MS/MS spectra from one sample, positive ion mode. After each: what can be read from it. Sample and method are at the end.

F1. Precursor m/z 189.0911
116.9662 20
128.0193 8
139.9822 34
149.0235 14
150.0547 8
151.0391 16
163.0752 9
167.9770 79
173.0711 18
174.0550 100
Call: The ion is C12H13O2+. This scan alone may not settle the call. Much of the strong signal is not assigned to this ion. Eluted at 2.1 min.

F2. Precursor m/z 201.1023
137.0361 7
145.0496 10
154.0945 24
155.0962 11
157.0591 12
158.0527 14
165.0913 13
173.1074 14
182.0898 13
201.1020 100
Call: The ion is C12H13N2O+. This scan alone may not settle the call. Eluted at 3.1 min.

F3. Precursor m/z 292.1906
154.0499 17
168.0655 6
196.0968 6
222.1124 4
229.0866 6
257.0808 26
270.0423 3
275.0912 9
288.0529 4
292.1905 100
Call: Ion C17H26NO3+, likely [M+H]+ of C17H25NO3; structure open. Eluted at 0.9 min.

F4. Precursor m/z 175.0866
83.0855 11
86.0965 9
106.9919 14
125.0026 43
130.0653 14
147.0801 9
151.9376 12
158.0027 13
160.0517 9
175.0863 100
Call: Tentative composition C10H11N2O+. Eluted at 0.9 min.

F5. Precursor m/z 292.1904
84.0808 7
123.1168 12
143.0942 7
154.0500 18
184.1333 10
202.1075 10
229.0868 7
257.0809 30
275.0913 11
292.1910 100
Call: Tentative composition C17H26NO3+. Confidence 0.53. Eluted at 2.7 min.
Annotated peaks: 84.0808: C5H10N+ | 123.1168: C9H15+ | 154.0500: C7H8NO3+ | 184.1333: C10H18NO2+ | 292.1910: C17H26NO3+ precursor

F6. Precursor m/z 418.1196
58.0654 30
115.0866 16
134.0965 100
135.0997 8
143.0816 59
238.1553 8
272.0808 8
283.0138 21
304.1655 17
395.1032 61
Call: Low-mass fragments fit 143.0816 C6H11N2O2+, 134.0965 C9H12N+, 115.0866 C5H11N2O+, 58.0654 C3H8N+. Eluted at 0.9 min.

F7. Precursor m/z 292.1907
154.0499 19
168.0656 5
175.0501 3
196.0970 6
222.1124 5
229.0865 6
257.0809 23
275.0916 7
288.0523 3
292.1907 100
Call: Ion C17H26NO3+, likely [M+H]+ of C17H25NO3; structure open. Eluted at 2.1 min.

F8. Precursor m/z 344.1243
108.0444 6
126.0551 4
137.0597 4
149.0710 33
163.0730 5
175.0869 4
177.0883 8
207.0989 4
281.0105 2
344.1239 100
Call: Candidate ion formulas, none certain: C17H18N3O5+ 0.68. Top candidate: [M+H]+ of C17H17N3O5. If C17H18N3O5+: assigned ions: 175.0869 C10H11N2O+, 149.0710 C8H9N2O+, 137.0597 C8H9O2+, 126.0551 C6H8NO2+, 108.0444 C6H6NO+. Eluted at 2.8 min.

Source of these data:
Mass spectrometer: Q Exactive
Preparation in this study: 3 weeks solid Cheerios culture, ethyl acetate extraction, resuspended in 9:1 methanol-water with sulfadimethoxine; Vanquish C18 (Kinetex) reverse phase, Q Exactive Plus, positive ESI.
Time: 3 weeks
Run type: medium control
Material: fungal culture extract
Method: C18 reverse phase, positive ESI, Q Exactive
Extract: ethyl acetate
Dataset: Chemical and Genetic Fungal Diversity
MassIVE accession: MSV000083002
